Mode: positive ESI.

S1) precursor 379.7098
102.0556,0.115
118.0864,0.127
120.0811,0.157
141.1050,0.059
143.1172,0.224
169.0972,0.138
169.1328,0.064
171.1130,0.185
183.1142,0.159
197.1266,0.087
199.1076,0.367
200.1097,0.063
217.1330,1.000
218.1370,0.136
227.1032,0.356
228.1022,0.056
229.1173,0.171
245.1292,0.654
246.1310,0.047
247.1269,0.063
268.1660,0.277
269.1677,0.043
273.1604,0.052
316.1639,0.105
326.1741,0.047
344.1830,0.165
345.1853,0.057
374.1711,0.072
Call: By mass alone: 171.1130 C8H15N2O2+, 169.0972 C8H13N2O2+, 120.0811 C8H10N+, 118.0864 C5H12NO2+. Formula: undetermined. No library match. Observed at 3.7 min.

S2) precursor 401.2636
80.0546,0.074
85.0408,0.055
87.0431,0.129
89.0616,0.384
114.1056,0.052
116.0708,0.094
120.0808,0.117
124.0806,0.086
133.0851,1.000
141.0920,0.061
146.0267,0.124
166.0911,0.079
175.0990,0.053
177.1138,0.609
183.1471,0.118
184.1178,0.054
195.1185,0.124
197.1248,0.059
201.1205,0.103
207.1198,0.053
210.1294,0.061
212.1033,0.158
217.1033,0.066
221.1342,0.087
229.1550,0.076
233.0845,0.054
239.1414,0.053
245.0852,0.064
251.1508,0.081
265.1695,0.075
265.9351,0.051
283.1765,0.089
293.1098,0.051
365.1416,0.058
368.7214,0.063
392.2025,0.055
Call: By mass alone: 120.0808 C8H10N+, 116.0708 C5H10NO2+. Formula: undetermined. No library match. Observed at 3.6 min.

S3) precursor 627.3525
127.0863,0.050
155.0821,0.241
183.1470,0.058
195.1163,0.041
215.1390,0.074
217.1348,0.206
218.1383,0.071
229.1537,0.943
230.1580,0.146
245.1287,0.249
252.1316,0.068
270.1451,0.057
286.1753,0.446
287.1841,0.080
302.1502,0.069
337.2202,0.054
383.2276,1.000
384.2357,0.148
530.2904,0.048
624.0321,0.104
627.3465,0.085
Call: Composition C32H47N6O7+; not identified further. Likely class: Polypeptides. Observed at 3.6 min.
Annotated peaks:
  627.3465 C32H47N6O7+ precursor
  384.2357 C18H32N4O5+•
  337.2202 C12H29N6O5+
  302.1502 C16H20N3O3+
  286.1753 C13H24N3O4+
  270.1451 C12H20N3O4+
  245.1287 C14H17N2O2+
  215.1390 C10H19N2O3+
  195.1163 C15H15+
  155.0821 C7H11N2O2+
  127.0863 C6H11N2O+

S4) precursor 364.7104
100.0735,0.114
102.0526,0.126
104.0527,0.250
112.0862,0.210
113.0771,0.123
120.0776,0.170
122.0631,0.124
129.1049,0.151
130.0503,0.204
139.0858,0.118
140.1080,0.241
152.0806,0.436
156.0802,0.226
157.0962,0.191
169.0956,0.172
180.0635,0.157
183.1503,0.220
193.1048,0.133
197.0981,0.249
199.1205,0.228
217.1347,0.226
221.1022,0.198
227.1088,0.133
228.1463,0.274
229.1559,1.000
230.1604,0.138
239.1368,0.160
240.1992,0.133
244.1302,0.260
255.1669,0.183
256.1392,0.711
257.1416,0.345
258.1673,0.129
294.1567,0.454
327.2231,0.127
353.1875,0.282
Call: By mass alone: 130.0503 C5H8NO3+. Formula: undetermined. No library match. Observed at 3.6 min.

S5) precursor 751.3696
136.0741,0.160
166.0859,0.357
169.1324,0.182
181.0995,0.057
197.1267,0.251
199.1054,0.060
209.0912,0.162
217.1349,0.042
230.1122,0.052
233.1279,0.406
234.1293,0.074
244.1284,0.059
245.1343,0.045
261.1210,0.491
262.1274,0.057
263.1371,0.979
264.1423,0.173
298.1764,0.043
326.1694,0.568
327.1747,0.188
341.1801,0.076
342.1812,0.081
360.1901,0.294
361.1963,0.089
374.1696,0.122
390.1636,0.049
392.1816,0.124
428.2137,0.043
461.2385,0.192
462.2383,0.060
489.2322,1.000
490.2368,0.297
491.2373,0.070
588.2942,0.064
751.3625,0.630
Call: Likely CC(C)C(NC(=O)C1CCCN1C(=O)C(N)Cc1ccc(O)cc1)C(=O)NC(CCC(=O)O)C(=O)N1CCCC1C(=O)NC(Cc1ccccc1)C(=O)O or a close isomer (C38H50N6O10, [M+H]+). Likely class: Carboxylic acids and derivatives. Observed at 3.6 min.
Structure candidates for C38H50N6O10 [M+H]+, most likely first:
  CC(C)C(NC(=O)C1CCCN1C(=O)C(N)Cc1ccc(O)cc1)C(=O)NC(CCC(=O)O)C(=O)N1CCCC1C(=O)NC(Cc1ccccc1)C(=O)O, p=77%
  none of these, p=23%
Annotated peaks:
  751.3625 C38H51N6O10+ precursor
  489.2322 C21H35N3O10+•
  462.2383 C27H32N3O4+
  428.2137 C18H30N5O7+
  392.1816 C19H26N3O6+
  374.1696 C17H22N6O4+•
  342.1812 C19H24N3O3+
  341.1801 C14H29O9+
  326.1694 C13H22N6O4+•
  298.1764 C14H24N3O4+
  244.1284 C10H18N3O4+
  233.1279 C13H17N2O2+
  209.0912 C10H13N2O3+
  197.1267 C8H15N5O+•
  166.0859 C9H12NO2+
  136.0741 C6H8N4+•

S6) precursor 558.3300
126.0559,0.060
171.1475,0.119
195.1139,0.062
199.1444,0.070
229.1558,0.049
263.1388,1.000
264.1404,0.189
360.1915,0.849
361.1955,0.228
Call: Likely CC(C)C(N)C(=O)NC(C(=O)N1CCCC1C(=O)N1CCCC1C(=O)NC(Cc1ccccc1)C(=O)O)C(C)C or a close isomer (C29H43N5O6, [M+H]+). Likely class: Polypeptides. Observed at 3.5 min.
Structure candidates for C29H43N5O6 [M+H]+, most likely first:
  CC(C)C(N)C(=O)NC(C(=O)N1CCCC1C(=O)N1CCCC1C(=O)NC(Cc1ccccc1)C(=O)O)C(C)C, p=77%
  none of these, p=23%
Annotated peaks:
  360.1915 C19H26N3O4+ (loss of C10H18N2O2)
  263.1388 C14H19N2O3+
  199.1444 C10H19N2O2+
  126.0559 C6H8NO2+

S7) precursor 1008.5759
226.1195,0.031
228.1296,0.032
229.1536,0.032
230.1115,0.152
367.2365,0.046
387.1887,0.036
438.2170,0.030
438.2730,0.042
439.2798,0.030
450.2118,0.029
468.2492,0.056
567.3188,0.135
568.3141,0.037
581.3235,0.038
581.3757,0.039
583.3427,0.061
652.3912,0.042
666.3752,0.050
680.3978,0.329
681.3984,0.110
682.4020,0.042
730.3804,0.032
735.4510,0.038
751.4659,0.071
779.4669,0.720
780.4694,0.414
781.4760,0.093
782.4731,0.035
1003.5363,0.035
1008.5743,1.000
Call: Tentatively CCC(C)C(NC(=O)C(CCC(=O)O)NC(=O)C(CC(C)C)NC(=O)C(CCC(N)=O)NC(=O)C1CCCN1C(=O)C(N)C(C)C)C(=O)NC(C(=O)N1CCCC1C(=O)NC(CC(N)=O)C(=O)O)C(C)C or a related isomer (C46H77N11O14, [M+H]+). Observed at 3.6 min.
Structure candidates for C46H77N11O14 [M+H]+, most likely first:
  CCC(C)C(NC(=O)C(CCC(=O)O)NC(=O)C(CC(C)C)NC(=O)C(CCC(N)=O)NC(=O)C1CCCN1C(=O)C(N)C(C)C)C(=O)NC(C(=O)N1CCCC1C(=O)NC(CC(N)=O)C(=O)O)C(C)C, p=41%
  none of these, p=59%
Annotated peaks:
  1008.5743 C46H78N11O14+ precursor
  468.2492 C26H34N3O5+
  450.2118 C23H32NO8+
  439.2798 C23H39N2O6+
  438.2730 C22H32N9O+
  438.2170 C28H28N3O2+
  387.1887 C17H23N8O3+
  228.1296 C5H18N5O5+
  226.1195 C10H16N3O3+

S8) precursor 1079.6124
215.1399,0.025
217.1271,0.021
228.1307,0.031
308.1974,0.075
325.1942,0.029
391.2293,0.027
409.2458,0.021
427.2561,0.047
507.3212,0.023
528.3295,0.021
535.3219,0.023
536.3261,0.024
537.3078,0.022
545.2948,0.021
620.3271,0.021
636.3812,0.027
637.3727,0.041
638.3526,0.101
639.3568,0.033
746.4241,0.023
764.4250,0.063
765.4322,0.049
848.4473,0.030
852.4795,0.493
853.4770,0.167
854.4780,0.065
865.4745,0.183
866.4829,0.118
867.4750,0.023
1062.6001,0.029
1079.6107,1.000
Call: Tentatively CCC(C)C(NC(=O)C(N)CC(N)=O)C(=O)N1CCCC1C(=O)N1CCCC1C(=O)NC(CC(C)C)C(=O)NC(C(=O)NC(CCC(N)=O)C(=O)NC(C(=O)N1CCCC1C(=O)NC(C(=O)O)C(C)C)C(C)O)C(C)O or a related isomer (C49H82N12O15, [M+H]+). Likely class: Polypeptides. Observed at 3.5 min.
Structure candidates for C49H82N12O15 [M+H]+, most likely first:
  CCC(C)C(NC(=O)C(N)CC(N)=O)C(=O)N1CCCC1C(=O)N1CCCC1C(=O)NC(CC(C)C)C(=O)NC(C(=O)NC(CCC(N)=O)C(=O)NC(C(=O)N1CCCC1C(=O)NC(C(=O)O)C(C)C)C(C)O)C(C)O, p=34%
  CC(C)CC(NC(=O)C1CCCN1C(=O)C1CCCN1C(=O)C(CC(C)C)NC(=O)C(N)CC(N)=O)C(=O)NC(C(=O)NC(CCC(N)=O)C(=O)NC(C(=O)N1CCCC1C(=O)NC(C(=O)O)C(C)C)C(C)O)C(C)O (in silico), p=3%
  none of these, p=63%
Annotated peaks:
  1079.6107 C49H83N12O15+ precursor
  866.4829 C36H68N9O15+
  865.4745 C34H65N12O14+
  853.4770 C38H65N10O12+
  852.4795 C34H66N11O14+
  848.4473 C34H62N11O14+
  620.3271 C26H42N11O7+
  391.2293 C15H31N6O6+
  308.1974 C16H26N3O3+
  215.1399 C10H19N2O3+

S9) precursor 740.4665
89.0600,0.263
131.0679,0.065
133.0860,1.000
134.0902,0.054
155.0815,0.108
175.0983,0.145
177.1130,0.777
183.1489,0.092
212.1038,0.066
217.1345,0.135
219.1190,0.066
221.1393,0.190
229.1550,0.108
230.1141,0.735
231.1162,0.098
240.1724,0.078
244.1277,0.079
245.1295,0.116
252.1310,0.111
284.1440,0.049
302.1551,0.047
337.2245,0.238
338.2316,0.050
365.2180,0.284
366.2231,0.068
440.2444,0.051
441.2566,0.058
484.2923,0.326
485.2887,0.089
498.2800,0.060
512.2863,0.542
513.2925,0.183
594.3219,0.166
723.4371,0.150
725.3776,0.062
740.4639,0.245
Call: Best ion formula, uncertain: C32H70NO17+. Observed at 3.5 min.
Annotated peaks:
  740.4639 C32H70NO17+ precursor
  723.4371 C32H67O17+ (loss of NH3)
  365.2180 C17H33O8+
  337.2245 C19H31NO4+•
  284.1440 C21H18N+
  221.1393 C10H21O5+
  177.1130 C8H17O4+
  175.0983 C11H13NO+•
  133.0860 C6H13O3+
  89.0600 C4H9O2+

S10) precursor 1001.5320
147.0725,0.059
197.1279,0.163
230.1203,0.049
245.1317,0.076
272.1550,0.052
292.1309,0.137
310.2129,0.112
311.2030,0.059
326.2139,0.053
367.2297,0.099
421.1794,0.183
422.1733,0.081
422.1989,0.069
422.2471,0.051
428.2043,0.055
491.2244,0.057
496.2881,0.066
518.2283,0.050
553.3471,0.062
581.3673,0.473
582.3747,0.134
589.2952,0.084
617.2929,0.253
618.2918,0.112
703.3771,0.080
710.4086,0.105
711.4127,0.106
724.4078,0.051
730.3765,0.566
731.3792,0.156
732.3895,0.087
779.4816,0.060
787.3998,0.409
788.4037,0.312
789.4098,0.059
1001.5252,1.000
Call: Best ion formula, uncertain: C47H73N10O14+. A better scan would help confirm this. Observed at 3.6 min.
Structure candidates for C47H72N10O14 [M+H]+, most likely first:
  CC(C)CC(NC(=O)C(NC(=O)C1CCCN1C(=O)C(CCC(=O)O)NC(=O)C(CCC(N)=O)NC(=O)C(N)Cc1ccc(O)cc1)C(C)C)C(=O)NCC(=O)N1CCCC1C(=O)NC(C(=O)O)C(C)C, p=10%
  none of these, p=90%
Annotated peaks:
  1001.5252 C47H73N10O14+ precursor
  788.4037 C34H58N7O14+
  724.4078 C30H58N7O13+
  518.2283 C29H32N3O6+
  496.2881 C22H38N7O6+
  428.2043 C20H26N7O4+
  367.2297 C13H31N6O6+
  326.2139 C10H28N7O5+
  311.2030 C10H27N6O5+
  310.2129 C16H28N3O3+
  292.1309 C15H14N7+
  197.1279 C10H17N2O2+

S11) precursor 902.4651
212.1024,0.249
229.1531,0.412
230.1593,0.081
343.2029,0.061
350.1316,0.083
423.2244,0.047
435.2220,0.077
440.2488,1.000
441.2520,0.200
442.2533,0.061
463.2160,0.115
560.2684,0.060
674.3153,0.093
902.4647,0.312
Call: Tentatively CCC(C)C(NC(=O)C1CCCN1C(=O)C(CC(N)=O)NC(=O)C1CCCN1C(=O)C(NC(=O)C(CC(=O)O)NC(=O)C(CO)NC(=O)C(N)Cc1ccccc1)C(C)CC)C(=O)O or a related isomer (C42H63N9O13, [M+H]+). Likely class: Peptidomimetics. Observed at 3.6 min.
Structure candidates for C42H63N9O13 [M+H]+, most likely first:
  CCC(C)C(NC(=O)C1CCCN1C(=O)C(CC(N)=O)NC(=O)C1CCCN1C(=O)C(NC(=O)C(CC(=O)O)NC(=O)C(CO)NC(=O)C(N)Cc1ccccc1)C(C)CC)C(=O)O, p=28%
  none of these, p=72%
Annotated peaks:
  902.4647 C42H64N9O13+ precursor
  560.2684 C22H38N7O10+
  440.2488 C19H38NO10+
  435.2220 C20H35O10+
  212.1024 C9H14N3O3+

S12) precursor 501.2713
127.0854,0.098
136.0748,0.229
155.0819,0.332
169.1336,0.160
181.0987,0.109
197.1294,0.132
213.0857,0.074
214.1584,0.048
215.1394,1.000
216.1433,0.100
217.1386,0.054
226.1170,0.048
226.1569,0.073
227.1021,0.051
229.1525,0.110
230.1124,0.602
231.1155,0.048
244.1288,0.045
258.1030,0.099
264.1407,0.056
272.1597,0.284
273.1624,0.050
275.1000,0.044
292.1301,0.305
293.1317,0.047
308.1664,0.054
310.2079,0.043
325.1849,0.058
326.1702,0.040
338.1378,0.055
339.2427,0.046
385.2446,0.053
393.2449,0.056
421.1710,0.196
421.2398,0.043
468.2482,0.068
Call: By mass alone: 169.1336 C9H17N2O+, 155.0819 C7H11N2O2+. Formula: undetermined. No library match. Observed at 3.6 min.

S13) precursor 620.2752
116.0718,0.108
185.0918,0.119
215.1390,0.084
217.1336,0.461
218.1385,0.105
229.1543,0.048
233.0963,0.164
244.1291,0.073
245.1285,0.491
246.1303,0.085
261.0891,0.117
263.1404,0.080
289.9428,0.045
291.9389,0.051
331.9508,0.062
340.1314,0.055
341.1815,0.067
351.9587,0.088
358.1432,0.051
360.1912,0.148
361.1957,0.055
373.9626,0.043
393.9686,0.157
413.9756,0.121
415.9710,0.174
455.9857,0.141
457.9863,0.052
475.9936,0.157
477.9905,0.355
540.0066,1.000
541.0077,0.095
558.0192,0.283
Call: Likely formula C29H41N5O8S ([M+H]+, ion C29H42N5O8S+). Much of the strong signal is not assigned to this ion. Observed at 3.6 min.

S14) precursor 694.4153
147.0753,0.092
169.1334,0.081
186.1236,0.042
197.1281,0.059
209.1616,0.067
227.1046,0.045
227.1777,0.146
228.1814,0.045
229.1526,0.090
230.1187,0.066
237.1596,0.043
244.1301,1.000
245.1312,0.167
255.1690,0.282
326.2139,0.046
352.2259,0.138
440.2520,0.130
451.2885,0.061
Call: Likely formula C33H55N7O9 ([M+H]+, ion C33H56N7O9+). Observed at 3.6 min.
Annotated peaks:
  451.2885 C18H39N6O7+
  352.2259 C21H28N4O+•
  326.2139 C10H28N7O5+
  255.1690 C11H21N5O2+•
  237.1596 C13H21N2O2+
  227.1046 C11H11N6+
  209.1616 C7H21N4O3+
  197.1281 C10H17N2O2+
  186.1236 C8H16N3O2+
  169.1334 C9H17N2O+

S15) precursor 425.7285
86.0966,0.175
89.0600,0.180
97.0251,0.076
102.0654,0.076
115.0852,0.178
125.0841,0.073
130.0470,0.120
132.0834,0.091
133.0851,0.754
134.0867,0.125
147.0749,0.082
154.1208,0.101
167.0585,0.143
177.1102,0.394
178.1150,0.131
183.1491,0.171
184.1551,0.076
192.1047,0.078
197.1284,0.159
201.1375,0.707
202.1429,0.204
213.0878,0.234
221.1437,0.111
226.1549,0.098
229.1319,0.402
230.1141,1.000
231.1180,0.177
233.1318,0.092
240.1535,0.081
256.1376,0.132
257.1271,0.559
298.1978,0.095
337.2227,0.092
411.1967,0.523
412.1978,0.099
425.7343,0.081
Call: By mass alone: 89.0600 C4H9O2+, 86.0966 C5H12N+. Formula: undetermined. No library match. Observed at 3.6 min.

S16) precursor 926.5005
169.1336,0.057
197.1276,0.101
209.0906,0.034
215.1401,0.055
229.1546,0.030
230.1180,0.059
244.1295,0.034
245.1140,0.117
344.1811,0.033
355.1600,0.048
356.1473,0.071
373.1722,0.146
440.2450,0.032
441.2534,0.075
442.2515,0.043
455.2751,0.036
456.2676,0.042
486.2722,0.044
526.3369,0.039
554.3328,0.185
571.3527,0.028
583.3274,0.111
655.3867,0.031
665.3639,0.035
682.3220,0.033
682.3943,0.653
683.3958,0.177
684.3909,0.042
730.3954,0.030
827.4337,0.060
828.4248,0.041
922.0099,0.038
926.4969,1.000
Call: Likely formula C45H67N9O12 ([M+H]+, ion C45H68N9O12+). A better scan would help confirm this. Observed at 3.7 min.
Annotated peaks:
  926.4969 C45H68N9O12+ precursor
  828.4248 C39H58N9O11+ (loss of C6H10O)
  682.3220 C37H48NO11+
  571.3527 C36H47N2O4+
  526.3369 C28H48NO8+
  455.2751 C23H39N2O7+
  441.2534 C29H33N2O2+
  440.2450 C27H30N5O+
  356.1473 C16H18N7O3+
  355.1600 C14H27O10+
  344.1811 C15H26N3O6+
  244.1295 C10H18N3O4+
  230.1180 C14H16NO2+
  229.1546 C11H21N2O3+
  197.1276 C10H17N2O2+
  169.1336 C9H17N2O+

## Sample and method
Acquired on: maXis
Sample metadata: setting: bioreactor; treatment: Cholic acid; time: 24 h
Project: Bile Acid Bioreactor Samples
